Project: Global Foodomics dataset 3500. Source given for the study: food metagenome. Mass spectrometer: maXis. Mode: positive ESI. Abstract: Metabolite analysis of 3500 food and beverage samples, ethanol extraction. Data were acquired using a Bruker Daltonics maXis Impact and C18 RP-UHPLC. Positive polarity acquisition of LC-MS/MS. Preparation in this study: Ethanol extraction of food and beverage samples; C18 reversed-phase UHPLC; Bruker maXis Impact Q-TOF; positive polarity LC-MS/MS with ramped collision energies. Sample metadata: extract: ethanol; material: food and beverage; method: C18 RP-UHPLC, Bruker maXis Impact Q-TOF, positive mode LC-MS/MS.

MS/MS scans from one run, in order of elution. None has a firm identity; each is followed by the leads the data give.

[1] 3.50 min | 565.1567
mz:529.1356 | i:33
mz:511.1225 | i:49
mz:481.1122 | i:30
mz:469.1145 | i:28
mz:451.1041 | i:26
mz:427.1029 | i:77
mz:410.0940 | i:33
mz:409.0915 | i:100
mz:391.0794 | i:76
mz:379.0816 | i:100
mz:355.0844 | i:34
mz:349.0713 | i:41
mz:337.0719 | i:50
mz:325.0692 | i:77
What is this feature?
Ion formula C26H29O14+; adduct and structure open. Class: Flavonoids. (p = 1.00).
Assigned peaks: m/z 529.1356 C26H25O12+; m/z 511.1225 C26H23O11+; m/z 481.1122 C25H21O10+; m/z 469.1145 C24H21O10+; m/z 451.1041 C24H19O9+; m/z 427.1029 C22H19O9+; m/z 337.0719 C19H13O6+; m/z 325.0692 C18H13O6+

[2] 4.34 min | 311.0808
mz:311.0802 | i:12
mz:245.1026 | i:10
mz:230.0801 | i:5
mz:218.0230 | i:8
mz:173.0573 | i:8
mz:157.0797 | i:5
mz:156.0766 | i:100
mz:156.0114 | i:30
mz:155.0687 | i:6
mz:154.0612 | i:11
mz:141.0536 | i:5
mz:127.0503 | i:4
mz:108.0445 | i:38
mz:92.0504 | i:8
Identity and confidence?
Likely Sulfadimethoxine, COc1cc(NS(=O)(=O)c2ccc(N)cc2)nc(OC)n1 (C12H14N4O4S, [M+H]+). Class: Benzene and substituted derivatives. (p = 0.79).
Chance of each structure for C12H14N4O4S [M+H]+: Sulfadimethoxine, COc1cc(NS(=O)(=O)c2ccc(N)cc2)nc(OC)n1 79%; sulphamoprine, COc1cc(OC)nc(NS(=O)(=O)c2ccc(N)cc2)n1 9%; Sulfadoxine, COc1ncnc(NS(=O)(=O)c2ccc(N)cc2)c1OC 5%; none of these 7%
Assigned peaks: m/z 311.0802 C12H15N4O4S+ precursor; m/z 245.1026 C12H13N4O2+; m/z 218.0230 C6H8N3O4S+ from *S(=O)(=O)Nc1cc(OC)nc(OC)n1; m/z 156.0766 C6H10N3O2+ from *Nc1cc(OC)nc(OC)n1; m/z 156.0114 C6H6NO2S+ from *S(=O)(=O)c1ccc(N)cc1; m/z 154.0612 C6H8N3O2+ from *Nc1cc(OC)nc(OC)n1; m/z 127.0503 C5H7N2O2+; m/z 108.0445 C6H6NO+; m/z 92.0504 C6H6N+ from *c1ccc(N)cc1

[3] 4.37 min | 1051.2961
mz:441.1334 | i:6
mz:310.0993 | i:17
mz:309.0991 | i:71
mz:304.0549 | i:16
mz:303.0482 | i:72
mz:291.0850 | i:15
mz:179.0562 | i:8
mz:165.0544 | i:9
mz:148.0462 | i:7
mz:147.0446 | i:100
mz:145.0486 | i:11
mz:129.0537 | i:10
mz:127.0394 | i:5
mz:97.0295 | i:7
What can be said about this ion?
Likely formula C47H54O27 ([M+H]+, ion C47H55O27+). (p = 0.96).
Chance of each structure for C47H54O27 [M+H]+: Camelliquercetiside A, CC1OC(OCC2OC(Oc3c(-c4ccc(O)c(O)c4)oc4cc(O)cc(O)c4c3=O)C(OC(=O)C=Cc3ccc(O)cc3)C(OC3OCC(O)C(O)C3O)C2O)C(O)C(OC2OC(CO)C(O)C(O)C2O)C1O 11%; none of these 89%
Assigned peaks: m/z 441.1334 C27H21O6+; m/z 310.0993 C22H14O2+•; m/z 303.0482 C15H11O7+; m/z 291.0850 C15H15O6+; m/z 165.0544 C9H9O3+; m/z 147.0446 C9H7O2+; m/z 145.0486 C6H9O4+; m/z 129.0537 C6H9O3+; m/z 127.0394 C6H7O3+

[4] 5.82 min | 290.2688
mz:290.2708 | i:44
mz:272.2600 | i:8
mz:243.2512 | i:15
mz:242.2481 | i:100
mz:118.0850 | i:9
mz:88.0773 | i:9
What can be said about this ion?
Tentative composition C16H36NO3+. This spectrum alone may not be enough to confirm it. (p = 0.73).
Chance of each structure for C16H36NO3 [M]+: dodecyl-hydroxy-bis(2-hydroxyethyl)azanium, CCCCCCCCCCCC[N+](O)(CCO)CCO 27%; none of these 73%
Assigned peaks: m/z 290.2708 C16H36NO3+ precursor; m/z 242.2481 C15H32NO+

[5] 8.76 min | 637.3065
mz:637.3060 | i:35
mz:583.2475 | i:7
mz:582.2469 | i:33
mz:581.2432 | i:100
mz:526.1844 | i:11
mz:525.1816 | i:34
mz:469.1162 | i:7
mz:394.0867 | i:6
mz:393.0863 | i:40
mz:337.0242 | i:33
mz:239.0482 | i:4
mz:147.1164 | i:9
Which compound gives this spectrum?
Tentative composition C33H51O8P2+. (p = 0.58).
Chance of each structure for C33H50O8P2 [M+H]+: CC(C)(C)c1ccc(OP2(=O)OCC3(CO2)COP(=O)(Oc2ccc(C(C)(C)C)cc2C(C)(C)C)OC3)c(C(C)(C)C)c1 47%; none of these 53%
Assigned peaks: m/z 637.3060 C33H51O8P2+ precursor; m/z 581.2432 C29H43O8P2+; m/z 525.1816 C25H35O8P2+; m/z 469.1162 C21H27O8P2+; m/z 393.0863 C15H23O8P2+; m/z 147.1164 C11H15+

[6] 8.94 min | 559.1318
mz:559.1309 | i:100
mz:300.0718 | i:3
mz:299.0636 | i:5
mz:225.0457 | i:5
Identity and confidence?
Tentative composition C25H25ClFN6O4S+. (p = 0.53).
Chance of each structure for C25H24ClFN6O4S [M+H]+: COc1ccc(Cl)c(Nc2nc3ccccc3nc2NS(=O)(=O)c2cccc(NC(=O)CNCCF)c2)c1 12%; none of these 88%

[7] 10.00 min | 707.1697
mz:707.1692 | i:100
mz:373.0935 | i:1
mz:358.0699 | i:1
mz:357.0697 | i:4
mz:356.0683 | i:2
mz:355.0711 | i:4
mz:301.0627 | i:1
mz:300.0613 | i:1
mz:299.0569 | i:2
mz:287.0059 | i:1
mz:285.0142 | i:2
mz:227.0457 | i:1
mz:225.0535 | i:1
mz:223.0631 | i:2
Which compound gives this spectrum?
Reads as siloxane background ion. A better scan would help confirm this. (p = 0.93)

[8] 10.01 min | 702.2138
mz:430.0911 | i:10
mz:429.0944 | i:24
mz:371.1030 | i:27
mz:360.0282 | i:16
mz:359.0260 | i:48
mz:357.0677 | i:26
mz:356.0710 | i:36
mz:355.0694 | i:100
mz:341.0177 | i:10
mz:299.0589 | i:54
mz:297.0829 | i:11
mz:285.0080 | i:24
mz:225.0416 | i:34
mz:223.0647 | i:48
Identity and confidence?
Reads as siloxane background ion. (p = 0.95)
